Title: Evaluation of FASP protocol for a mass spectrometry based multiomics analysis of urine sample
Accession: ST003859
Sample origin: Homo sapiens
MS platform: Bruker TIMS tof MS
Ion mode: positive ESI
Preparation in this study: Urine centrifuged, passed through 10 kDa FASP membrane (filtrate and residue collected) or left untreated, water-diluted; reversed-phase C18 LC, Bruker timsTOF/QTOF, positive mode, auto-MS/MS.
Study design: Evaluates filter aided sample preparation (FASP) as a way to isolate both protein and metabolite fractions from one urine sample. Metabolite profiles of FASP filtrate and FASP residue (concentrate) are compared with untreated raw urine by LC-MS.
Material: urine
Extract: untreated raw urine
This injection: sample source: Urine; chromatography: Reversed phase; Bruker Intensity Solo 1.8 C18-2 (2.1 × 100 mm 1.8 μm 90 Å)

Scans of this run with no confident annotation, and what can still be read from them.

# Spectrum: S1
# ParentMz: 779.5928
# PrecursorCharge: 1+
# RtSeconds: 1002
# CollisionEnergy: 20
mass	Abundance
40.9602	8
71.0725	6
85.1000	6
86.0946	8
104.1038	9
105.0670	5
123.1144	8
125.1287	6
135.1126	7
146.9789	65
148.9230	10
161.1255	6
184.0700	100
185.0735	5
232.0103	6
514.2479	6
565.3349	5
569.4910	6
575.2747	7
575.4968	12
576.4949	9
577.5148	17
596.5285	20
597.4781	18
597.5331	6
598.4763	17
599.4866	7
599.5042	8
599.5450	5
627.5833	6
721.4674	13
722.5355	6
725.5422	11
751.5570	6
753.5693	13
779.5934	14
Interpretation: Ion formula probably C43H85N2NaO6P+. Another ion of the same compound would help confirm this.

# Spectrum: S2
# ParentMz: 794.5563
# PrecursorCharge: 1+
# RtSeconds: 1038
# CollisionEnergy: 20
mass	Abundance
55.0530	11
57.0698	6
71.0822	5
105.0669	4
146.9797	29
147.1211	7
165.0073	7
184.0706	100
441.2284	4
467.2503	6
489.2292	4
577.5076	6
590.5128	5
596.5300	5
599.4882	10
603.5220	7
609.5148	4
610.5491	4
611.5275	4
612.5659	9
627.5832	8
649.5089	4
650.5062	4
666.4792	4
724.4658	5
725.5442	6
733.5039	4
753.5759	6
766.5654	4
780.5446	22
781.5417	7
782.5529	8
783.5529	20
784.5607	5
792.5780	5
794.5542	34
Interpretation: Ion formula probably C43H82NNaO8P+. Another ion of the same compound would help confirm this.
Fragment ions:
- 794.5542 C43H82NNaO8P+ (precursor)
- 780.5446 C42H80NNaO8P+ loss of CH2
- 766.5654 C42H82NNaO7P+ loss of CO
- 733.5039 C41H75NaO7P+ loss of C2H7NO
- 467.2503 C23H41NaO6P+
- 146.9797 C2H5NaO4P+
- 57.0698 C4H9+
- 55.0530 C4H7+

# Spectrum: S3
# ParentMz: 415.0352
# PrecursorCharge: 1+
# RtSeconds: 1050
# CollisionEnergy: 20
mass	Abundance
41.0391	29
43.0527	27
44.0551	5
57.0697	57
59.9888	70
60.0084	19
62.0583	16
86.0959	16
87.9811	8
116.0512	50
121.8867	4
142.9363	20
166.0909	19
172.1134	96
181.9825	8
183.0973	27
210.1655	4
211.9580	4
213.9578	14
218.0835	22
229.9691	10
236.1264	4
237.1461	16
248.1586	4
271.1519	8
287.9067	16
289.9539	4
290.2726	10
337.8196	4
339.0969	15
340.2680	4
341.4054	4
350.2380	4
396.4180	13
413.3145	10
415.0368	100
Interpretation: Small ions: 86.0959 C5H12N+, 62.0583 C2H8NO+, 57.0697 C4H9+, 43.0527 C3H7+, 41.0391 C3H5+. Often a marker: 86.0959 (leucine or isoleucine immonium); isomers are possible.

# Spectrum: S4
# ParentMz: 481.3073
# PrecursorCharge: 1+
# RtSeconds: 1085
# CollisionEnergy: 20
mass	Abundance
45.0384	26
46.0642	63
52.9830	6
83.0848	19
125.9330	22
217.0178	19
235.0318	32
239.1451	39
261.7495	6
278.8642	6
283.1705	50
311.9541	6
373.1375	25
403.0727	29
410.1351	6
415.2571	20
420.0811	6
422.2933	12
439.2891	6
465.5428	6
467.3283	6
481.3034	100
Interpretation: Small ions: 83.0848 C6H11+, 46.0642 C2H8N+.

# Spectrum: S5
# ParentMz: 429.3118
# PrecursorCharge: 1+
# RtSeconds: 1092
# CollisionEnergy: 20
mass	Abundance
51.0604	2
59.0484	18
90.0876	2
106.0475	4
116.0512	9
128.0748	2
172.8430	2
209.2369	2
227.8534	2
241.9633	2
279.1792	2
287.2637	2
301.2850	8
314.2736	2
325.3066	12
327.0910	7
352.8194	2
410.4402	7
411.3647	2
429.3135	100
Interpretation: Small ions: 106.0475 C3H8NO3+, 59.0484 C3H7O+.

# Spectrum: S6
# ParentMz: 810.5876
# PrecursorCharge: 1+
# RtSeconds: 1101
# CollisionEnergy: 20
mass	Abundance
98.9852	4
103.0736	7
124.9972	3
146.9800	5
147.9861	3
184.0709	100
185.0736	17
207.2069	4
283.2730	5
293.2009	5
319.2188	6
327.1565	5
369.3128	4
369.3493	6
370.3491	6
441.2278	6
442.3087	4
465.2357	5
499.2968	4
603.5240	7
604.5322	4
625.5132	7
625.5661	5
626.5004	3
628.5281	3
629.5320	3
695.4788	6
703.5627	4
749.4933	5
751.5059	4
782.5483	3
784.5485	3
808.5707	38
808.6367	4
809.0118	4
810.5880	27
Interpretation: Probably PC 38:4, C46H84NO8P, as [M+H]+.
Fragment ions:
- 810.5880 C46H85NO8P+ (precursor)
- 703.5627 C40H80O7P+
- 370.3491 C26H44N+
- 369.3493 C27H45+
- 184.0709 C5H15NO4P+
- 103.0736 C5H11O2+

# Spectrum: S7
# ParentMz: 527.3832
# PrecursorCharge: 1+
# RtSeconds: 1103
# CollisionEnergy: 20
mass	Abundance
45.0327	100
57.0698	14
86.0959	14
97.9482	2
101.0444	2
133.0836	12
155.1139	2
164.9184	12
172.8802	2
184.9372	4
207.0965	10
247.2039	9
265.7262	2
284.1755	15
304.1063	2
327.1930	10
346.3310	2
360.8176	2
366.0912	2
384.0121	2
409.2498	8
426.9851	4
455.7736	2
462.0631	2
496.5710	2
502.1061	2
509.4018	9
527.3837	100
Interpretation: Small ions: 86.0959 C5H12N+, 57.0698 C4H9+, 45.0327 C2H5O+.

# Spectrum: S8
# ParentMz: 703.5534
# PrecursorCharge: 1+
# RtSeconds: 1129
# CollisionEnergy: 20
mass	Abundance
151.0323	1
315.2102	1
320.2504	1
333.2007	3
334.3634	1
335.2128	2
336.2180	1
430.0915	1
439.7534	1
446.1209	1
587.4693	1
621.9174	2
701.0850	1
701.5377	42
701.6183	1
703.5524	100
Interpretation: Ion formula probably C45H76NaO4+. This scan alone may not settle the call.

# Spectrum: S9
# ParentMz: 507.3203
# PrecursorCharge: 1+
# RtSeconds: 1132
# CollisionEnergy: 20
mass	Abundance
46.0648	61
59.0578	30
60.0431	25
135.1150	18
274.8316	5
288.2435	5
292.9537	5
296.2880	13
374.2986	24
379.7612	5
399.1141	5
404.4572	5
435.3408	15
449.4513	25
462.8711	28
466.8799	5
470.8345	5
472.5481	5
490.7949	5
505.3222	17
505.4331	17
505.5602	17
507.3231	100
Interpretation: Small ions: 60.0431 C2H6NO+, 46.0648 C2H8N+.

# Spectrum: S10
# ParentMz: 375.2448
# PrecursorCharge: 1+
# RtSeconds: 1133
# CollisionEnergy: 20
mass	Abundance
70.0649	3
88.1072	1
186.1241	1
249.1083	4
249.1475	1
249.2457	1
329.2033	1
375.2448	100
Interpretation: Losses from the precursor: C2H6O to 329.2033. Small ions: 70.0649 C4H8N+. Often a marker: 70.0649 (proline immonium); isomers are possible. Candidate ion formulas, none certain: C18H35N2O6+ (91% of fragment height).

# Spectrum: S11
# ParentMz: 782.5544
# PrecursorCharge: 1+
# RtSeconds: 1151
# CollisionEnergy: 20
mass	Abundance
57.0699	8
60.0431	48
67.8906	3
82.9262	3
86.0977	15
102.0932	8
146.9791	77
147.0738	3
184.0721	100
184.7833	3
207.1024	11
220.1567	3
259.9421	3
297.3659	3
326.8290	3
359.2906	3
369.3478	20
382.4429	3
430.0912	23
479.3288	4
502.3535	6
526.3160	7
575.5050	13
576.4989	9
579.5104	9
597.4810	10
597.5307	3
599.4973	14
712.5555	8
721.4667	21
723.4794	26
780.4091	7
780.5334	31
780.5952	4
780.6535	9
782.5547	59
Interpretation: Losses from the precursor: C3H9N to 723.4794. Small ions: 86.0977 C5H12N+, 60.0431 C2H6NO+, 57.0699 C4H9+.

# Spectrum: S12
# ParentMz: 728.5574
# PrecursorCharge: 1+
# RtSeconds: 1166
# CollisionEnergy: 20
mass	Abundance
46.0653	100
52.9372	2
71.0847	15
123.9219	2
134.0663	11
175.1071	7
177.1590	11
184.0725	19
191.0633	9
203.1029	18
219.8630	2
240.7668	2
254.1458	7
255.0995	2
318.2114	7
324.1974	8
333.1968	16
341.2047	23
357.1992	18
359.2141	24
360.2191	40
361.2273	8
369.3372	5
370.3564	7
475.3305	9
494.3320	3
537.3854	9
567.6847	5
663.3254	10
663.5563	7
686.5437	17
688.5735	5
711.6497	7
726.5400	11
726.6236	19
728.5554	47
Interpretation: Losses from the precursor: C2H2O to 686.5437. Small ions: 71.0847 C5H11+, 46.0653 C2H8N+.

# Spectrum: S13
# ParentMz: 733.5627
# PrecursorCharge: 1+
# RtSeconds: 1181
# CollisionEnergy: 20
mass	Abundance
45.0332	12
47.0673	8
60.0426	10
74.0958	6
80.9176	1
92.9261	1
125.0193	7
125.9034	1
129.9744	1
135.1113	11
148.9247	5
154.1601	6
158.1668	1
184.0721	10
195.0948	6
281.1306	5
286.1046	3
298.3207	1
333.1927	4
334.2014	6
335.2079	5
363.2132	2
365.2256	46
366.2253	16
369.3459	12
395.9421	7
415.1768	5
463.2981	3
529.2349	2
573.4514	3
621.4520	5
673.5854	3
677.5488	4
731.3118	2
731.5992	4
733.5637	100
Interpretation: Small ions: 154.1601 C10H20N+, 74.0958 C4H12N+, 60.0426 C2H6NO+, 45.0332 C2H5O+.

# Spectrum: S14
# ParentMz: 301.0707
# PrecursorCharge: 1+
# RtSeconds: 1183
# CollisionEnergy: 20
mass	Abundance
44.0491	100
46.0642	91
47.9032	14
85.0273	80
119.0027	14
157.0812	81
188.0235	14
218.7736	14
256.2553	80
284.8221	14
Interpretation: Small ions: 46.0642 C2H8N+, 44.0491 C2H6N+.

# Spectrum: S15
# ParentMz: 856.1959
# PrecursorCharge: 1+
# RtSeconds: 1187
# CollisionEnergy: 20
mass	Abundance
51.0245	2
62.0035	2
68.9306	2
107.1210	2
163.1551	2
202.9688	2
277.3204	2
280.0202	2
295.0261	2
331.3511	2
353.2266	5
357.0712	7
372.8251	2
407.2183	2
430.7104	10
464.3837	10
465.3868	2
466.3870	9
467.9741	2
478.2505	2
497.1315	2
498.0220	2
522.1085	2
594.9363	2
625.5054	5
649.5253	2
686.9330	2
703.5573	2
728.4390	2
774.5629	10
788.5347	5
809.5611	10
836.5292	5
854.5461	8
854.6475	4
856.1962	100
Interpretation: Small ions: 163.1551 C6H19N4O+, 51.0245 C4H3+.
